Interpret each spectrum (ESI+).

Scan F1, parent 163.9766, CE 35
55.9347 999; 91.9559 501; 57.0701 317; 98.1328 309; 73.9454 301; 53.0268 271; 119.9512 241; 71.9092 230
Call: Reads as inorganic or metal-containing ion. (p = 0.80). Eluted at 289 s.

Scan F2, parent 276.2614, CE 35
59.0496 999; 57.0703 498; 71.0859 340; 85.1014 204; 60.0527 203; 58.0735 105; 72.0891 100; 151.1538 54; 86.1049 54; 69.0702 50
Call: Ion C16H35O3+, likely [M+H]+ of C16H34O3; structure open. What was isolated is the M+1 isotope of that ion. (p = 0.92). Eluted at 289 s.

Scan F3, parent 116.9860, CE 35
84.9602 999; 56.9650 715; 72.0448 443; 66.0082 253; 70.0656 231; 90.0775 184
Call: Reads as inorganic or metal-containing ion. A better scan would help confirm this. (p = 0.78). Eluted at 290 s.

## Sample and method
Organism or sample type: Vibrio cholerae
Acquired on: Thermo Fusion Orbitrap
This injection: strain: N16961 background; method: rp pos; material: bacterial cells; factor: mutanat; sample source: Bacterial origin
Dataset: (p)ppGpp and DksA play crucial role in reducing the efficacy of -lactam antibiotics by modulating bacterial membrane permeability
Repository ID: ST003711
